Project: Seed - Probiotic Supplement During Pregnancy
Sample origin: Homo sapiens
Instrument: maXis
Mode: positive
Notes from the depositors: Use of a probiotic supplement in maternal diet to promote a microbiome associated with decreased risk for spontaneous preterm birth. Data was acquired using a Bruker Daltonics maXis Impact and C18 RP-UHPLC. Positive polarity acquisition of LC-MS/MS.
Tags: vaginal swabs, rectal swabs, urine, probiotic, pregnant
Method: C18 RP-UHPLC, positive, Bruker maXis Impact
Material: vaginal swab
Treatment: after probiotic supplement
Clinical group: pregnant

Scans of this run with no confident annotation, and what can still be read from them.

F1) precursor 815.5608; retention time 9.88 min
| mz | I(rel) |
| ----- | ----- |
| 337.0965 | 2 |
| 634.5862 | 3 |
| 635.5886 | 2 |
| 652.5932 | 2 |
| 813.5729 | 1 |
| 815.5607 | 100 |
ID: Tentative composition C44H81NO10P+. What was isolated is the M+1 isotope of that ion. Estimated probability 0.57.

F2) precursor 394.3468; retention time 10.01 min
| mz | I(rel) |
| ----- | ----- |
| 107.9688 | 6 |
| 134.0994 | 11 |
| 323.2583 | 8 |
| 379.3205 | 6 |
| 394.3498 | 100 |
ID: Ion formula C28H44N+; adduct and structure open. A better scan would help confirm this.

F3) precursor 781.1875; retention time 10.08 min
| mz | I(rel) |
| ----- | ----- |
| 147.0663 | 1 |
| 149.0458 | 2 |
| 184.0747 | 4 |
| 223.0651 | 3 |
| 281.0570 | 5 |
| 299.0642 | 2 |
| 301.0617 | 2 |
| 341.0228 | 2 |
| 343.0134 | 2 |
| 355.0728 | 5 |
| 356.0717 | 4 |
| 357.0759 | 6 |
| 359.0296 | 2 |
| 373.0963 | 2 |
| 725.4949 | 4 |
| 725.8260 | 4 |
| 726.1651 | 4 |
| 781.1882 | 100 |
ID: Reads as siloxane background ion. A better scan would help confirm this. Estimated probability 0.93.

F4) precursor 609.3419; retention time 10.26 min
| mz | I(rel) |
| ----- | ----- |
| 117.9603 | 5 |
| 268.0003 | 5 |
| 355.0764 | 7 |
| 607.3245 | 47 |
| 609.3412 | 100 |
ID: Tentative composition C34H50NaO8+. A better scan would help confirm this.

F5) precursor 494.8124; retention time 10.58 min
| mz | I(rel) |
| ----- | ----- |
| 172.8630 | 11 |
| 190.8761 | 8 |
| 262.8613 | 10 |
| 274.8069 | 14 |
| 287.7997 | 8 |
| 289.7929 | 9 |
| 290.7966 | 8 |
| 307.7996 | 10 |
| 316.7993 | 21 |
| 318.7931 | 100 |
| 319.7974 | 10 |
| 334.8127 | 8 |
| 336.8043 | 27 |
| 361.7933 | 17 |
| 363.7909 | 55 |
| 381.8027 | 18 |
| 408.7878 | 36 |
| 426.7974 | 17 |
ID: Reads as inorganic or metal-containing ion. Estimated probability 0.80.

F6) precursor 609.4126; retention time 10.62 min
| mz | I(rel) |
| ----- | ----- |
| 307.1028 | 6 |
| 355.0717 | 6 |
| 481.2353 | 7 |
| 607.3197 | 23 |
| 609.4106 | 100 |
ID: Reads as siloxane background ion. A better scan would help confirm this. Estimated probability 0.93.

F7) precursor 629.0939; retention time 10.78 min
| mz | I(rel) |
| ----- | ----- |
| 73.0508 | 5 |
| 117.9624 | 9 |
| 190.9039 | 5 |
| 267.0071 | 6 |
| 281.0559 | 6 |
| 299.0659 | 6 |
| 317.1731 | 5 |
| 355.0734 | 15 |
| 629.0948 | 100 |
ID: Reads as siloxane background ion. Estimated probability 0.95.

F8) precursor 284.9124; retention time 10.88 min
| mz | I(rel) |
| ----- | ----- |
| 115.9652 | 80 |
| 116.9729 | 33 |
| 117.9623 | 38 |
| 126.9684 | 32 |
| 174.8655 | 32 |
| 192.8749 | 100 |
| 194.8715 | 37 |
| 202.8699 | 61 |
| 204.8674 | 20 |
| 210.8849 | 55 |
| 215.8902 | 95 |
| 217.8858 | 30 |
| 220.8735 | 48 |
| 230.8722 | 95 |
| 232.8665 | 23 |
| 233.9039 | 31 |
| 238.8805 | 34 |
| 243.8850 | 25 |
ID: Reads as inorganic or metal-containing ion. Estimated probability 0.80.

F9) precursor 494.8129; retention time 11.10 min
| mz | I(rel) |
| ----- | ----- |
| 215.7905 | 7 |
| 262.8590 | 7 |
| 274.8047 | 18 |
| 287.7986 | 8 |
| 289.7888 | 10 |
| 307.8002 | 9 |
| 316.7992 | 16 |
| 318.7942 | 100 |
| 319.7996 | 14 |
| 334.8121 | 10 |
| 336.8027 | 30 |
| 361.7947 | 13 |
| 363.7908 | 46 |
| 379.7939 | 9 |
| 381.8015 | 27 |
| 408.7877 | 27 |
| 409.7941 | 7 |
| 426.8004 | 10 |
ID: Reads as inorganic or metal-containing ion. Estimated probability 0.80.

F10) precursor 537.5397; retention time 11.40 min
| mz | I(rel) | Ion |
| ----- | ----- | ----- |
| 117.9614 | 2 |  |
| 281.2960 | 13 | C18H37N2+ |
| 282.2806 | 100 | C18H36NO+ |
| 283.2846 | 17 |  |
| 289.7918 | 3 |  |
| 299.3062 | 25 | C18H39N2O+ |
| 300.3110 | 6 |  |
| 318.7928 | 19 |  |
| 319.8020 | 3 |  |
| 336.8044 | 4 |  |
| 363.7893 | 14 |  |
| 379.7839 | 3 |  |
| 381.7998 | 6 |  |
| 408.7891 | 15 |  |
| 426.8030 | 6 |  |
| 453.7887 | 9 |  |
| 471.7945 | 3 |  |
| 537.5419 | 3 | C34H69N2O2+ (precursor) |
ID: Tentatively N-[2-(hexadecanoylamino)ethyl]hexadecanamide, CCCCCCCCCCCCCCCC(=O)NCCNC(=O)CCCCCCCCCCCCCCC or a related isomer (C34H68N2O2, [M+H]+). Class: Fatty Acyls. Estimated probability 0.65.
Structure candidates for C34H68N2O2 [M+H]+, most likely first: N-[2-(hexadecanoylamino)ethyl]hexadecanamide, CCCCCCCCCCCCCCCC(=O)NCCNC(=O)CCCCCCCCCCCCCCC 65%; something else 35%

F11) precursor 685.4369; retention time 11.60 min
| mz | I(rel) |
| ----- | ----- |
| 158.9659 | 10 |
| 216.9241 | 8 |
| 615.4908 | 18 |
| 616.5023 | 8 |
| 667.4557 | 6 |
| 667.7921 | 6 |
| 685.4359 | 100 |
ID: Ion formula C42H63NaO4P+; adduct and structure open. This ion alone may not settle the call.

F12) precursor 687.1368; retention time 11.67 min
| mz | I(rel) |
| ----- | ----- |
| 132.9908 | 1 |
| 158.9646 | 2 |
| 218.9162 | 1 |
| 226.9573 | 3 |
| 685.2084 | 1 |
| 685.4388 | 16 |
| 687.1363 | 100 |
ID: Reads as inorganic or metal-containing ion. A better scan would help confirm this. Estimated probability 0.76.

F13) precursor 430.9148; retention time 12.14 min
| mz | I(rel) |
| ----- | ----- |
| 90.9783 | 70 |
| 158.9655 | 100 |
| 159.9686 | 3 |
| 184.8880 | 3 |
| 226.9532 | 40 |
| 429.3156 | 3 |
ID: Reads as inorganic or metal-containing ion. Estimated probability 0.80.

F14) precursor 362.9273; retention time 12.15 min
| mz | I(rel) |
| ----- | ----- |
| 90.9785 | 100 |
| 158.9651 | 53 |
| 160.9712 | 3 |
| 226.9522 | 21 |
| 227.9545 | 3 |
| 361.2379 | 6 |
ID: Reads as inorganic or metal-containing ion. Estimated probability 0.80.

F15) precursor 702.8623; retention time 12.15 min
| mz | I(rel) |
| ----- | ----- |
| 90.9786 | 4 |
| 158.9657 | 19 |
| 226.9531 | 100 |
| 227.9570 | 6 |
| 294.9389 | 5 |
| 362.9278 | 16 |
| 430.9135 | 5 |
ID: Reads as salt cluster ion (C7H14O21P2Na9+). Estimated probability 0.82.

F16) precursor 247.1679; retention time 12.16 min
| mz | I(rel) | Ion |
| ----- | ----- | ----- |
| 83.0618 | 7 | C4H7N2+ loss of C8H12N4 |
| 107.0608 | 5 | C6H7N2+ loss of C6H12N4 |
| 124.0886 | 100 | C6H10N3+ loss of C6H9N3 |
| 125.0904 | 7 |  |
| 148.0885 | 27 | C8H10N3+ loss of C4H9N3 |
| 165.1151 | 12 | C8H13N4+ loss of C4H6N2 |
| 189.1163 | 3 |  |
ID: Tentative composition C12H19N6+. Estimated probability 0.74.

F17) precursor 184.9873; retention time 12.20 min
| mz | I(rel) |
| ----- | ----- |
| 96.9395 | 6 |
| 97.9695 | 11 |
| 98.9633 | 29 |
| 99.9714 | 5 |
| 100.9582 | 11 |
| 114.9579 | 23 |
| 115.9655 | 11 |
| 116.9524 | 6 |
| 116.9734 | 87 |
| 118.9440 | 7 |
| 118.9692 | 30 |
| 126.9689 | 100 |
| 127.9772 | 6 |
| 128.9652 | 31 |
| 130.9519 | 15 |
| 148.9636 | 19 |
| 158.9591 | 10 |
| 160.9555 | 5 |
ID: Reads as inorganic or metal-containing ion. Estimated probability 0.80.

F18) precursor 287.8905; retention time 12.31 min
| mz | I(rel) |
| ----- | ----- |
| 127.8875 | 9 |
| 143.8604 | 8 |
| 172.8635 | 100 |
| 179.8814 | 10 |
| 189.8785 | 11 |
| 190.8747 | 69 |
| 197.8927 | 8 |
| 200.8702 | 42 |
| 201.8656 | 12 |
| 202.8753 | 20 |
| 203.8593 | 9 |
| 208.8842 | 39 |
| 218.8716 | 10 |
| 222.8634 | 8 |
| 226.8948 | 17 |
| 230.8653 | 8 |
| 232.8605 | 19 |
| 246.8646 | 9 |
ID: Reads as inorganic or metal-containing ion. Estimated probability 0.80.

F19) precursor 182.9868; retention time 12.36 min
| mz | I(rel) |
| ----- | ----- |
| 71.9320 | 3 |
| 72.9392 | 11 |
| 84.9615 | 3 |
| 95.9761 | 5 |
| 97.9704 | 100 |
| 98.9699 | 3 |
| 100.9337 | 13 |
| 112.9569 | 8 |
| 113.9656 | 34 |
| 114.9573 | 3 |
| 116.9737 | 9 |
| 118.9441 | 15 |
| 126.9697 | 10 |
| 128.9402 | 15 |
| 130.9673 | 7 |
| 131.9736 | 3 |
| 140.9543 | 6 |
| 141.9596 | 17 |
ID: Reads as inorganic or metal-containing ion. Estimated probability 0.80.
